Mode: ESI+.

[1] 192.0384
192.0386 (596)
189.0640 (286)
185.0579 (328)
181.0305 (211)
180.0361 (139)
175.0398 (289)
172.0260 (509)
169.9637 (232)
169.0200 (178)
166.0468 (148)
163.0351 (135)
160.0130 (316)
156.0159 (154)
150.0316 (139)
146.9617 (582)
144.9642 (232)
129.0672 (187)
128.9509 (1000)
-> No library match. No formula scored well. Losses from the precursor: CH4O to 160.0130, 2 H2O to 156.0159. RT = 14.8 min

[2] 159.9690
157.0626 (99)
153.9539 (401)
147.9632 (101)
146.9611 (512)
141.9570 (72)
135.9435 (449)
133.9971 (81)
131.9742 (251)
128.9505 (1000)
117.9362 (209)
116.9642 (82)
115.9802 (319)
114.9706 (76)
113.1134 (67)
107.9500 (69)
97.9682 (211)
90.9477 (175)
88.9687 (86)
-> Likely inorganic or metal-containing ion. RT = 14.8 min

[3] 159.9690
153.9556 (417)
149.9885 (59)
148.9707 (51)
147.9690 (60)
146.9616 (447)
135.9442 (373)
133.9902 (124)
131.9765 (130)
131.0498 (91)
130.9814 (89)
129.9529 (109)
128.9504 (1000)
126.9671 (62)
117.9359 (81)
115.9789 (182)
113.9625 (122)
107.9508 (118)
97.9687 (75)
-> Likely inorganic or metal-containing ion. RT = 14.9 min

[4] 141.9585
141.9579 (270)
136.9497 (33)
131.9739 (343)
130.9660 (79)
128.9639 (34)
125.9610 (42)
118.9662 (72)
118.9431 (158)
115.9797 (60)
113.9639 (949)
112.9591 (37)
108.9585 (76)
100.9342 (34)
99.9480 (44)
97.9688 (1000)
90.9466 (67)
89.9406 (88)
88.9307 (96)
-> Likely inorganic or metal-containing ion. RT = 14.9 min

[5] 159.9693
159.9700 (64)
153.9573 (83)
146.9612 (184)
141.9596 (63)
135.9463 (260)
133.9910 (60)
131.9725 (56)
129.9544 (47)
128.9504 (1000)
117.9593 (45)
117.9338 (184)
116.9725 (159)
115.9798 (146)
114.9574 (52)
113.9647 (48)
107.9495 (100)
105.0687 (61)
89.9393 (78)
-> Likely inorganic or metal-containing ion. RT = 14.9 min

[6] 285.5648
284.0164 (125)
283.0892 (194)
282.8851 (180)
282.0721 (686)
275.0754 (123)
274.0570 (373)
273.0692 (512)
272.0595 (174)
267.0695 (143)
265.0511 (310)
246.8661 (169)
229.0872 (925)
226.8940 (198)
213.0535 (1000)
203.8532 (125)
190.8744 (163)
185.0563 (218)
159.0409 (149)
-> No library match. No formula scored well. RT = 14.9 min

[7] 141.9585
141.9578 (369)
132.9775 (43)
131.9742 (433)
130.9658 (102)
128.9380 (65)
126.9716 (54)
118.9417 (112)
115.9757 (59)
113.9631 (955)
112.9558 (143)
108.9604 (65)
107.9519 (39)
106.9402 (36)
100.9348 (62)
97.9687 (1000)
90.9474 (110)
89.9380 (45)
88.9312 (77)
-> Likely inorganic or metal-containing ion. RT = 14.9 min

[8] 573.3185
364.0237 (33)
363.0496 (30)
361.0361 (27)
349.1431 (104) C22H21O4+
347.2467 (33)
347.0242 (34)
346.2452 (224)
346.0089 (31)
345.2404 (1000)
251.0671 (35)
244.1752 (47)
243.1705 (269) C15H24NaO+
213.0545 (108) C13H9O3+
183.0995 (33)
147.1159 (24)
125.0581 (92) C5H10NaO2+
107.0883 (34)
81.0308 (44) C3H6NaO+
-> Tentative composition C34H46NaO6+. RT = 15.0 min

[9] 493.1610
387.1044 (112)
386.0999 (149)
379.0912 (59)
378.1010 (117)
370.0848 (88)
285.1098 (36)
269.0773 (70) C14H14NaO4+
267.0976 (193) C15H16NaO3+
266.0864 (143)
265.0835 (1000) C15H14NaO3+
252.0654 (33)
251.0686 (321) C14H12NaO3+
229.0816 (50)
228.0779 (33)
213.0540 (156) C13H9O3+
189.0569 (30)
185.0639 (44)
183.0811 (33)
-> Tentative composition C29H26NaO6+. RT = 15.0 min

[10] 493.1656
387.1033 (60) C27H15O3+
386.1068 (152)
379.0897 (45)
378.1000 (61)
370.0887 (40)
285.1107 (29)
269.0792 (45)
268.1004 (39)
267.1003 (195)
266.0864 (145)
265.0840 (1000) C15H14NaO3+
252.0743 (40)
251.0685 (304) C14H12NaO3+
229.0857 (94) C14H13O3+
214.0573 (28)
213.0558 (140)
185.0592 (29)
182.0719 (40)
-> Ion C29H26NaO6+, likely [M+Na]+ of C29H26O6; structure open. RT = 15.0 min

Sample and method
Source: Citrus sinensis
MS platform: maXis 4G
Preparation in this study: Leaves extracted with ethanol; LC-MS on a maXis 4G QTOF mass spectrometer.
Method: maXis 4G LC-MS
Extract: ethanol
Material: leaf
Dataset: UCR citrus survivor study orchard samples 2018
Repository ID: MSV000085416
